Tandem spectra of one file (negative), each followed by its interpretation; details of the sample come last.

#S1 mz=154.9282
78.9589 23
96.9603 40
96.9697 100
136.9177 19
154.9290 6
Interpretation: Likely inorganic or metal-containing ion.

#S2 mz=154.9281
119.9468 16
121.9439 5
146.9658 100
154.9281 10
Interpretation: Likely inorganic or metal-containing ion.

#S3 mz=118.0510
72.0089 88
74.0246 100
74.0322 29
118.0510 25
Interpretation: Mass differences fit C2H6O to 72.0089. [M-H]- of C4H9NO3; a weak lead is threonine, CC(O)C(N)C(=O)O or something close to it.
Candidates for C4H9NO3 [M-H]-, with the chance of each: threonine, CC(O)C(N)C(=O)O (0.43) | 2,3-dihydroxybutanamide, CC(O)C(O)C(N)=O (0.06) | not listed (0.51)

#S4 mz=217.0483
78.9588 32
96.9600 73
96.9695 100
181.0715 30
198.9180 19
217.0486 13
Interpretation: Mass differences fit HCl to 181.0715. [M+Cl]- of C6H14O6; probably Mannitol, OCC(O)C(O)C(O)C(O)CO or a near isomer.
Candidates for C6H14O6 [M+Cl]-, with the chance of each: Mannitol, OCC(O)C(O)C(O)C(O)CO (0.80) | not listed (0.20)

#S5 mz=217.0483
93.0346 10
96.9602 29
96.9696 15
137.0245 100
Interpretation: Tentative composition C6H14ClO6-. A better scan would help confirm this. Much of the strong signal is not assigned to this ion.

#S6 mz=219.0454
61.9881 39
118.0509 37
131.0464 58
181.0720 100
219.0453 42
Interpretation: Tentative composition C6H14ClO6-. The selected precursor is its M+2 isotope peak.

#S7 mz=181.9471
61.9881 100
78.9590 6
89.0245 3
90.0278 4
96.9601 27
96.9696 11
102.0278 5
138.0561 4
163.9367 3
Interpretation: Probably not a sample metabolite as such: salt cluster ion, H2NO7PNa-.

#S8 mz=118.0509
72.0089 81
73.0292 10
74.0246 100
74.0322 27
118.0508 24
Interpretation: Mass differences fit C2H6O to 72.0089. Main product ions: 74.0246 C2H4NO2-, 73.0292 C3H5O2-, 72.0089 C2H2NO2-. [M-H]- of C4H9NO3; a weak lead is threonine, CC(O)C(N)C(=O)O or something close to it.
Candidates for C4H9NO3 [M-H]-, with the chance of each: threonine, CC(O)C(N)C(=O)O (0.43) | 2,3-dihydroxybutanamide, CC(O)C(O)C(N)=O (0.06) | not listed (0.51)

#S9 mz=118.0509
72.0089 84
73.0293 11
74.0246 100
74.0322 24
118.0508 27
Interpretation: Mass differences fit CH3NO to 73.0293, C2H6O to 72.0089. [M-H]- of C4H9NO3; a weak lead is threonine, CC(O)C(N)C(=O)O or something close to it.
Candidates for C4H9NO3 [M-H]-, with the chance of each: threonine, CC(O)C(N)C(=O)O (0.43) | 2,3-dihydroxybutanamide, CC(O)C(O)C(N)=O (0.06) | not listed (0.51)

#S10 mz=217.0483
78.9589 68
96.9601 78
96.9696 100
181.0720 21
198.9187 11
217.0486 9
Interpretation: Mass differences fit HCl to 181.0720. [M+Cl]- of C6H14O6; probably Mannitol, OCC(O)C(O)C(O)C(O)CO or a near isomer.
Candidates for C6H14O6 [M+Cl]-, with the chance of each: Mannitol, OCC(O)C(O)C(O)C(O)CO (0.80) | not listed (0.20)

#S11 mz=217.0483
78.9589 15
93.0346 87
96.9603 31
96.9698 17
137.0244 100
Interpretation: Tentative composition C6H14ClO6-. A better scan would help confirm this.

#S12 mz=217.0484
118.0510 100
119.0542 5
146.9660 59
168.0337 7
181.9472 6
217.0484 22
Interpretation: Tentative composition C6H14ClO6-. A better scan would help confirm this. Much of the strong signal is not assigned to this ion.

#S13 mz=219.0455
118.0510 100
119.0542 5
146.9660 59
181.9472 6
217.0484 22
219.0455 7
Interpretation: Tentative composition C6H14ClO6-. The selected precursor is its M+2 isotope peak.

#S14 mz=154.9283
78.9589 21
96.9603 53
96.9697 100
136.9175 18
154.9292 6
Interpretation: Likely inorganic or metal-containing ion.

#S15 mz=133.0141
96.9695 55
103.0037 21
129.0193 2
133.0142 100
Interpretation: Mass differences fit CH2O to 103.0037. Tentative composition C4H5O5-.

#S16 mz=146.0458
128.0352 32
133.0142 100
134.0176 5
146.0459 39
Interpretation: Mass differences fit H2O to 128.0352. Likely formula C5H9NO4 ([M-H]-, ion C5H8NO4-). Much of the strong signal is not assigned to this ion.

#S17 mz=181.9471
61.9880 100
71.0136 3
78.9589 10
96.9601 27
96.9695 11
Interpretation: Probably not a sample metabolite as such: salt cluster ion, H2NO7PNa-.

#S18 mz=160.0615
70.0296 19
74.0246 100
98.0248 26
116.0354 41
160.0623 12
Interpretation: Likely N-acetyl-threonine, CC(=O)NC(C(=O)O)C(C)O (C6H11NO4, [M-H]-). Likely class: Carboxylic acids and derivatives.
Candidates for C6H11NO4 [M-H]-, with the chance of each: N-acetyl-threonine, CC(=O)NC(C(=O)O)C(C)O (0.85) | not listed (0.15)

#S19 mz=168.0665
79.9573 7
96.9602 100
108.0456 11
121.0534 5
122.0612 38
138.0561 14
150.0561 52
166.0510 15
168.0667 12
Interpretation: Mass differences fit H2O to 150.0561, CH2O to 138.0561, CH2O2 to 122.0612, C2H4O2 to 108.0456. Ion formula C8H10NO3-; adduct and structure open.

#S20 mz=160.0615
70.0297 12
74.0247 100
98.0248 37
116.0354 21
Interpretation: Likely N-acetyl-threonine, CC(=O)NC(C(=O)O)C(C)O (C6H11NO4, [M-H]-). Likely class: Carboxylic acids and derivatives.
Candidates for C6H11NO4 [M-H]-, with the chance of each: N-acetyl-threonine, CC(=O)NC(C(=O)O)C(C)O (0.85) | not listed (0.15)

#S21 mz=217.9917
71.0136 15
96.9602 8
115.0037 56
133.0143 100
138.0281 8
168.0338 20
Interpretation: No formula scored well. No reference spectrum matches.

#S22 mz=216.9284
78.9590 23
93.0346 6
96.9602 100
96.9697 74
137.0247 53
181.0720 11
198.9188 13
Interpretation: Likely inorganic or metal-containing ion.
